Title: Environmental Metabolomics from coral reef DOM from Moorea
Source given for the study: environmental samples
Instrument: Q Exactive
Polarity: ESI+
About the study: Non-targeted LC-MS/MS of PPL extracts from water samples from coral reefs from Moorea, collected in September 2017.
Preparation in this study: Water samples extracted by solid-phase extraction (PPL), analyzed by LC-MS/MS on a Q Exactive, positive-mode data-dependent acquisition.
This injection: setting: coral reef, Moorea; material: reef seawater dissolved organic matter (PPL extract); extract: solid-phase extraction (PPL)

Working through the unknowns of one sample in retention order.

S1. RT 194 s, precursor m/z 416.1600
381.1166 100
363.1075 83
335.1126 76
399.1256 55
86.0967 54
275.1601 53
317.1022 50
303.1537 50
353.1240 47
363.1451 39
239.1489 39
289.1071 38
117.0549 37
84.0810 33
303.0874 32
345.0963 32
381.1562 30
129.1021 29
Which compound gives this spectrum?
Small ions: 129.1021 C6H13N2O+, 117.0549 C5H9O3+, 86.0967 C5H12N+, 84.0810 C5H10N+. Formula: undetermined. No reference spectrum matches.

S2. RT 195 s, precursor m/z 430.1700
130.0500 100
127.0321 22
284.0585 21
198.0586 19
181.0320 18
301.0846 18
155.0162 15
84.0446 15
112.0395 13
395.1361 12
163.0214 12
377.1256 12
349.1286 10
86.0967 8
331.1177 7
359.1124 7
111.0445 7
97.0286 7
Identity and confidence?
Ion formula C19H28NO10+; adduct and structure open. A better scan would help confirm this.

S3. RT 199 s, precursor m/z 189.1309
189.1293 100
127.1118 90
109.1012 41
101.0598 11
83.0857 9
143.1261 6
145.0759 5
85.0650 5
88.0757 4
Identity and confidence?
Formula candidates: C10H21OS+, score 0.90. If right, neutral C10H20OS, [M+H]+. If C10H21OS+: peaks explained: 127.1118 C8H15O+, 109.1012 C8H13+, 85.0650 C5H9O+, 83.0857 C6H11+. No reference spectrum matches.

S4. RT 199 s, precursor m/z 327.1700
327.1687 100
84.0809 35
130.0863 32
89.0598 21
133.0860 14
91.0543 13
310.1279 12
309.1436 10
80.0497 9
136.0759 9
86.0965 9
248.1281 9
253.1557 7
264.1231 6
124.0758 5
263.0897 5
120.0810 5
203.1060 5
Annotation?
Tentative composition C19H23N2O3+. The call may need more than this one scan.
Annotated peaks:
  80.0497 C5H6N+
  84.0809 C5H10N+
  86.0965 C5H12N+
  91.0543 C7H7+
  120.0810 C8H10N+
  124.0758 C7H10NO+
  130.0863 C6H12NO2+ (loss of C13H11NO)
  136.0759 C8H10NO+ (loss of C11H13NO2)
  203.1060 C13H15O2+ (loss of C6H8N2O)
  248.1281 C14H18NO3+ (loss of C5H5N)
  327.1687 precursor

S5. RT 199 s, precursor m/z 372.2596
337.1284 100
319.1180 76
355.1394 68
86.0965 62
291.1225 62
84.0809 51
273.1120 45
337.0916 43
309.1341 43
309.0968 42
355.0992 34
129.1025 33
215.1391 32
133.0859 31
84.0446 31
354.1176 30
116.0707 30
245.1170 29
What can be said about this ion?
Tentative composition C16H38NO8+. A better scan would help confirm this. Some main peaks are unassigned, so the spectrum may be mixed.

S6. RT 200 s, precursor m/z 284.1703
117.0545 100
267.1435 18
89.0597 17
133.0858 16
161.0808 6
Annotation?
[M+NH4]+ of C11H22O7; best candidate, uncertain: COC(=O)COCCOCCOCCOCCO. Class: Carboxylic acids and derivatives.
Structure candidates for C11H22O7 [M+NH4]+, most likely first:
  COC(=O)COCCOCCOCCOCCO (69%)
  other (31%)
Annotated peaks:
  89.0597 C4H9O2+ (loss of C7H17NO5)
  117.0545 C5H9O3+ (loss of C6H17NO4)
  133.0858 C6H13O3+ (loss of C5H13NO4)
  267.1435 C11H23O7+ (loss of NH3)

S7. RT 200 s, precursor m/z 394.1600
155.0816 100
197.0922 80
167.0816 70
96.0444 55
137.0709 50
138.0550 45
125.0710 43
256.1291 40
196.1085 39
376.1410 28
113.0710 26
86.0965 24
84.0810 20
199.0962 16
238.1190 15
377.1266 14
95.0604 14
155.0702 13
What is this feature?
Tentative composition C18H24N3O7+.
Annotated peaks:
  84.0810 C5H10N+
  86.0965 C5H12N+
  95.0604 C5H7N2+
  96.0444 C5H6NO+
  113.0710 C5H9N2O+
  125.0710 C6H9N2O+
  137.0709 C7H9N2O+
  138.0550 C7H8NO2+
  155.0702 C8H11O3+
  155.0816 C7H11N2O2+
  167.0816 C8H11N2O2+
  196.1085 C9H14N3O2+ (loss of C9H10O5)
  197.0922 C9H13N2O3+ (loss of C9H11NO4)
  238.1190 C11H16N3O3+ (loss of C7H8O4)
  256.1291 C11H18N3O4+ (loss of C7H6O3)

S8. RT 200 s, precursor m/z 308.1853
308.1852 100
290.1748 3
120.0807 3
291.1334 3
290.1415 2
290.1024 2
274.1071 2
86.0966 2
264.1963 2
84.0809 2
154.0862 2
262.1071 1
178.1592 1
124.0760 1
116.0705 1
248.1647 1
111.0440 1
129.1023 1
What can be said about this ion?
Tentative composition C17H26NO4+.
Annotated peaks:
  84.0809 C5H10N+
  86.0966 C5H12N+
  111.0440 C6H7O2+ (loss of C11H19NO2)
  116.0705 C5H10NO2+ (loss of C12H16O2)
  120.0807 C8H10N+ (loss of C9H16O4)
  124.0760 C7H10NO+ (loss of C10H16O3)
  154.0862 C8H12NO2+ (loss of C9H14O2)
  178.1592 C12H20N+ (loss of C5H6O4)
  248.1647 C15H22NO2+ (loss of C2H4O2)
  264.1963 C16H26NO2+ (loss of CO2)
  290.1748 C17H24NO3+ (loss of H2O)
  308.1852 precursor

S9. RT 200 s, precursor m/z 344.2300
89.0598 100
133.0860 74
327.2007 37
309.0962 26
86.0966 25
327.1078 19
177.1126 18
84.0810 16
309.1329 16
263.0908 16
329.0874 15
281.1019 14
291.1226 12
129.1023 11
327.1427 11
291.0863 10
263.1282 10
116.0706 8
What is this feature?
Small ions: 133.0860 C6H13O3+, 129.1023 C6H13N2O+, 116.0706 C5H10NO2+, 89.0598 C4H9O2+, 86.0966 C5H12N+, 84.0810 C5H10N+. Formula: undetermined. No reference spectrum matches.

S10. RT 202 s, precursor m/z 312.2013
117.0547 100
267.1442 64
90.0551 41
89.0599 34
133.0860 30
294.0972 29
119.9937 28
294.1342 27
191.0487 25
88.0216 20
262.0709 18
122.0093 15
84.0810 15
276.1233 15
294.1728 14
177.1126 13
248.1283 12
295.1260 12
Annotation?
Tentative composition C13H30NO7+.
Annotated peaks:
  89.0599 C4H9O2+
  117.0547 C5H9O3+ (loss of C8H21NO4)
  133.0860 C6H13O3+ (loss of C7H17NO4)
  177.1126 C8H17O4+ (loss of C5H13NO3)
  267.1442 C11H23O7+ (loss of C2H7N)

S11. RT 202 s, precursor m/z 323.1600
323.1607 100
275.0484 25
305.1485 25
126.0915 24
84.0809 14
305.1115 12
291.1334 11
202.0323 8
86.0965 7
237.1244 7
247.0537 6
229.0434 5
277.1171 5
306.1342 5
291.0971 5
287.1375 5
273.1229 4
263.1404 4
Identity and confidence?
Ion C16H23N2O5+, likely [M+H]+ of C16H22N2O5; structure open.

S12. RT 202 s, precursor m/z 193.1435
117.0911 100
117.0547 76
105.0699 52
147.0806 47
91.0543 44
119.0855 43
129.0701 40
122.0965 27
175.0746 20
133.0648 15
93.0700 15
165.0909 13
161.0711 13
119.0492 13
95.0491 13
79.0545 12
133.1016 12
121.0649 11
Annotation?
Ion C9H21O4+, likely [M+H]+ of C9H20O4; structure open.

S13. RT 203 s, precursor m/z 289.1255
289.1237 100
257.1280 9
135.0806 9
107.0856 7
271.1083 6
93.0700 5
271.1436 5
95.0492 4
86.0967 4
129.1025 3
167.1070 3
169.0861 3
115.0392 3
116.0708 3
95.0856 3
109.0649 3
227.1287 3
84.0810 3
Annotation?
Small ions: 135.0806 C9H11O+, 129.1025 C6H13N2O+, 116.0708 C5H10NO2+, 109.0649 C7H9O+, 107.0856 C8H11+, 95.0856 C7H11+, 95.0492 C6H7O+, 93.0700 C7H9+, 86.0967 C5H12N+, 84.0810 C5H10N+. Formula: undetermined. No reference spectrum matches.

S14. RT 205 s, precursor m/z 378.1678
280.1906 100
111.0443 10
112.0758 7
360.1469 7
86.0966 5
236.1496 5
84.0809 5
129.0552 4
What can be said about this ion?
Losses from the precursor: H3PO4 to 280.1906. Small ions: 112.0758 C6H10NO+, 111.0443 C6H7O2+, 86.0966 C5H12N+. Formula: undetermined. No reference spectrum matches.

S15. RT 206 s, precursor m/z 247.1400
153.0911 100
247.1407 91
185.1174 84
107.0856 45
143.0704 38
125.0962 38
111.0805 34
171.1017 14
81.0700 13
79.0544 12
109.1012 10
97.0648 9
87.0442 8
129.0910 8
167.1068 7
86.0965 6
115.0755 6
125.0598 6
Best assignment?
Small ions: 171.1017 C9H15O3+, 167.1068 C10H15O2+, 153.0911 C9H13O2+, 129.0910 C7H13O2+, 125.0962 C8H13O+, 125.0598 C7H9O2+, 115.0755 C6H11O2+, 111.0805 C7H11O+, 109.1012 C8H13+, 107.0856 C8H11+, 97.0648 C6H9O+, 87.0442 C4H7O2+, 86.0965 C5H12N+, 81.0700 C6H9+, 79.0544 C6H7+. Formula: undetermined. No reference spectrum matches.

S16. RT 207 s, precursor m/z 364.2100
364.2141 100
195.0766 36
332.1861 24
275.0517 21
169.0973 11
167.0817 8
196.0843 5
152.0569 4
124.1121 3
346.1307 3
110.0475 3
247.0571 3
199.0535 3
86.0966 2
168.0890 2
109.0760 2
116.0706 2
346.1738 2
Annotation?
Small ions: 169.0973 C8H13N2O2+, 124.1121 C8H14N+, 116.0706 C5H10NO2+, 109.0760 C6H9N2+, 86.0966 C5H12N+. Formula: undetermined. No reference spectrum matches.

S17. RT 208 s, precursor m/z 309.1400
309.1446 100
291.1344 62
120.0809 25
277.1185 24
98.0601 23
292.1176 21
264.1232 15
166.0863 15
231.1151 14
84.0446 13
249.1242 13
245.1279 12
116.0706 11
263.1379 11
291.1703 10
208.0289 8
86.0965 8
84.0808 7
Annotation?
Reads as metal adduct ion.

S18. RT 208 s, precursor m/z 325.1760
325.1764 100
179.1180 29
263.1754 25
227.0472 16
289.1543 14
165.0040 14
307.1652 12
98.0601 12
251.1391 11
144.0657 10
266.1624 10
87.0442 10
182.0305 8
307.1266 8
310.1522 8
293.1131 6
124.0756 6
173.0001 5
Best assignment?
Tentative composition C16H25N2O5+. A better scan would help confirm this.
Annotated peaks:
  87.0442 C4H7O2+
  98.0601 C5H8NO+
  124.0756 C7H10NO+
  144.0657 C6H10NO3+ (loss of C10H15NO2)
  179.1180 C10H15N2O+ (loss of C6H10O4)
  251.1391 C13H19N2O3+ (loss of C3H6O2)
  263.1754 C15H23N2O2+ (loss of CH2O3)
  266.1624 C14H22N2O3+•
  289.1543 C16H21N2O3+ (loss of 2 H2O)
  307.1652 C16H23N2O4+ (loss of H2O)
  310.1522 C15H22N2O5+•
  325.1764 precursor

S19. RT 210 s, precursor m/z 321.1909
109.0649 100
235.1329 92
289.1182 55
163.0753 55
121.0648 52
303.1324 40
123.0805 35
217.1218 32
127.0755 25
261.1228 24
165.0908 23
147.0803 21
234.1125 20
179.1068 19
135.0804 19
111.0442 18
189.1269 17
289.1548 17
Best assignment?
Small ions: 127.0755 C7H11O2+, 121.0648 C8H9O+, 111.0442 C6H7O2+, 109.0649 C7H9O+. Formula: undetermined. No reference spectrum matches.

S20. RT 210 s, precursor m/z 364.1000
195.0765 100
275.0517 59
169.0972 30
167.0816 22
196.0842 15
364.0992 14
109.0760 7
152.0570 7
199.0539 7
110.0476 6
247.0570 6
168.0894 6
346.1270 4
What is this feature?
Small ions: 169.0972 C8H13N2O2+, 167.0816 C8H11N2O2+, 109.0760 C6H9N2+. Formula candidates: C13H22N3O5S2+, score 0.24. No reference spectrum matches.

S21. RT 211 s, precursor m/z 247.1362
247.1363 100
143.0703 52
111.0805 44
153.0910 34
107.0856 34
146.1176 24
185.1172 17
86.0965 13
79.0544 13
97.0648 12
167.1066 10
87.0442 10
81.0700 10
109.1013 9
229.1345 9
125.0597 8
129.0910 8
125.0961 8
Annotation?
Small ions: 143.0703 C7H11O3+, 129.0910 C7H13O2+, 125.0961 C8H13O+, 111.0805 C7H11O+, 109.1013 C8H13+, 97.0648 C6H9O+, 87.0442 C4H7O2+, 81.0700 C6H9+. Formula: undetermined. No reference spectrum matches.

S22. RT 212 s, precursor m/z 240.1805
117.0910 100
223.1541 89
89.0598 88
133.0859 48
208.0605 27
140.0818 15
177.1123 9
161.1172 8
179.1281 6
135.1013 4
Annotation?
Losses from the precursor: NH3 to 223.1541. Small ions: 140.0818 C6H10N3O+. Formula: undetermined. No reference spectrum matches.

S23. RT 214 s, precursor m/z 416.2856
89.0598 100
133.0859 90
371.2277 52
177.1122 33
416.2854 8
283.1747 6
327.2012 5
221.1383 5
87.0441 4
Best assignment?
Ion C18H42NO9+, likely [M+NH4]+ of C18H38O9; structure open. Class: Organooxygen compounds.
Structure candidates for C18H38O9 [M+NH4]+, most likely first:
  3,6,9,12,15,18,21,24-octaoxahexacosan-1-ol, CCOCCOCCOCCOCCOCCOCCOCCOCCO (41%)
  other (59%)
Annotated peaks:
  87.0441 C4H7O2+
  89.0598 C4H9O2+
  133.0859 C6H13O3+
  177.1122 C8H17O4+
  221.1383 C10H21O5+ (loss of C8H21NO4)
  283.1747 C12H27O7+ (loss of C6H15NO2)
  327.2012 C14H31O8+ (loss of C4H11NO)
  371.2277 C16H35O9+ (loss of C2H7N)
  416.2854 precursor

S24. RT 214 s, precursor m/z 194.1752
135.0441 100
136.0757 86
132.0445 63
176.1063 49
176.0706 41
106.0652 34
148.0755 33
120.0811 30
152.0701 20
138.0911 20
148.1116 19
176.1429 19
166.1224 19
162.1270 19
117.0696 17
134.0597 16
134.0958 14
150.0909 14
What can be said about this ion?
Formula: undetermined. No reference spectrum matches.

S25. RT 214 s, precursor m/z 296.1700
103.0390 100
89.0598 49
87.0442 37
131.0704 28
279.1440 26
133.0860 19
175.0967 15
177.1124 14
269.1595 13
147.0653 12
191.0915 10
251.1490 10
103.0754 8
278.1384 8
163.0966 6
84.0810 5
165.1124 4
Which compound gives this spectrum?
[M+NH4]+ of C12H22O7; best candidate, uncertain: 1,4,7,10,13,16-hexaoxacyclooctadecan-2-one, O=C1COCCOCCOCCOCCOCCO1.
Structure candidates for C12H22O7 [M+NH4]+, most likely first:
  1,4,7,10,13,16-hexaoxacyclooctadecan-2-one, O=C1COCCOCCOCCOCCOCCO1 (65%)
  other (35%)
Annotated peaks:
  87.0442 C4H7O2+
  89.0598 C4H9O2+
  103.0390 C4H7O3+ (loss of C8H19NO4)
  103.0754 C5H11O2+ (loss of C7H15NO5)
  131.0704 C6H11O3+ (loss of C6H15NO4)
  133.0860 C6H13O3+ (loss of C6H13NO4)
  147.0653 C6H11O4+ (loss of C6H15NO3)
  163.0966 C7H15O4+ (loss of C5H11NO3)
  165.1124 C7H17O4+ (loss of C5H9NO3)
  175.0967 C8H15O4+ (loss of C4H11NO3)
  177.1124 C8H17O4+ (loss of C4H9NO3)
  191.0915 C8H15O5+ (loss of C4H11NO2)
  251.1490 C11H23O6+ (loss of CH3NO)
  269.1595 C11H25O7+ (loss of HCN)
  279.1440 C12H23O7+ (loss of NH3)
